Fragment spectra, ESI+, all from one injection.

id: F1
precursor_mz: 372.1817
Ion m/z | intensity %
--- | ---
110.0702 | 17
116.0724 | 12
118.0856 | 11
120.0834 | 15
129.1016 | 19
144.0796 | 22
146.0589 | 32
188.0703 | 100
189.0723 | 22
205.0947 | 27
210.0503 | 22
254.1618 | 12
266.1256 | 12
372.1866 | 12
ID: Small ions: 118.0856 C5H12NO2+. Retention 41 s.

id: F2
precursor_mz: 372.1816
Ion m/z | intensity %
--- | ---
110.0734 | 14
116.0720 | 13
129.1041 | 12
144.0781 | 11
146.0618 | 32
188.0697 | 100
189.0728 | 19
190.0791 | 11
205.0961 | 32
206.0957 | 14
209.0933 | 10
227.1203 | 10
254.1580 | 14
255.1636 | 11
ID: No annotation. Retention 60 s.

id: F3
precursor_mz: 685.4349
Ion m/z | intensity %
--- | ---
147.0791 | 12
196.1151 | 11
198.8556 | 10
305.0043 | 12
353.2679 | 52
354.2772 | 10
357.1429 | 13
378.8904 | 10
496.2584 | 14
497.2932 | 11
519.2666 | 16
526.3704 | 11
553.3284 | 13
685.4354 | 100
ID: Tentative composition C42H63NaO4P+. This ion alone may not settle the call. Retention 499 s.

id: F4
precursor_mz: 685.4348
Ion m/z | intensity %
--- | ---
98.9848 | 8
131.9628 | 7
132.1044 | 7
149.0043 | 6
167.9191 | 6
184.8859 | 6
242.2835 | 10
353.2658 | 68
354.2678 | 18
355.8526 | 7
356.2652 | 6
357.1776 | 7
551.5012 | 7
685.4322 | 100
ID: Tentative composition C42H63NaO4P+. This ion alone may not settle the call. Retention 510 s.

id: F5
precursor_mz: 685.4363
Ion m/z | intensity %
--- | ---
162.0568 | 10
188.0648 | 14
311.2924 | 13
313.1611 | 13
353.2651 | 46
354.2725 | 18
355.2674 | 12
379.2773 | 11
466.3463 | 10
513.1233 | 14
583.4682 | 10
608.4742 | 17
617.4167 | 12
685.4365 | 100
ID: Ion formula C42H63NaO4P+; adduct and structure open. This ion alone may not settle the call. Retention 514 s.

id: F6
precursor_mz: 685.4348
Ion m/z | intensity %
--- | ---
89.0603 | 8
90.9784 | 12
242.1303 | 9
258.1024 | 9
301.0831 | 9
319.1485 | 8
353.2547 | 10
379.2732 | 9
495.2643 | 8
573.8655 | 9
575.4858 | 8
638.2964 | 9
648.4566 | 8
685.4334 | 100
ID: Tentative composition C42H63NaO4P+. This ion alone may not settle the call. Retention 517 s.

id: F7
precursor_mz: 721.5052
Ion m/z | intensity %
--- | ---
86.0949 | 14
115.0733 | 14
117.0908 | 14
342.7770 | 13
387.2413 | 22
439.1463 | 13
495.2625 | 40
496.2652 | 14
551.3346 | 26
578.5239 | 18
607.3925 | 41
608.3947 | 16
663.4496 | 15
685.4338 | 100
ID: Tentative composition C44H70N2O4P+. This ion alone may not settle the call. Retention 573 s.

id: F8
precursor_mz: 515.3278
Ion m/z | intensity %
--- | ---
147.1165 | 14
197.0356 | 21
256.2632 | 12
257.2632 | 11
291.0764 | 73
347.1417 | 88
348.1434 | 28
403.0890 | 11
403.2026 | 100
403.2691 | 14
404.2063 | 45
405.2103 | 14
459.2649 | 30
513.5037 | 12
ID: Likely formula C31H47O4P ([M+H]+, ion C31H48O4P+). Retention 575 s.
Structure candidates for C31H47O4P [M+H]+, most likely first: CC(=O)CP(=O)(Oc1ccc(C(C)(C)C)cc1C(C)(C)C)Oc1ccc(C(C)(C)C)cc1C(C)(C)C (in silico) 0.06; CC(C)(C)c1cc2c(c(C(C)(C)C)c1)OP(=O)(O)Oc1c(cc(C(C)(C)C)cc1C(C)(C)C)CCC2 0.06; none of these 0.88
Peak formulas, by exact mass: 147.1165: C11H15+; 197.0356: C9H10O3P+; 291.0764: C15H16O4P+; 347.1417: C19H24O4P+; 403.2026: C23H32O4P+; 459.2649: C27H40O4P+ loss of C4H8

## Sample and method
Organism listed for the study: Homo sapiens
Mass spectrometer: maXis
Preparation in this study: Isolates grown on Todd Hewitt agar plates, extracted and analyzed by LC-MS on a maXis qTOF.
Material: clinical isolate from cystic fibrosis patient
Medium: Todd Hewitt agar
Project: CF Strains Todd Hewitt Agar
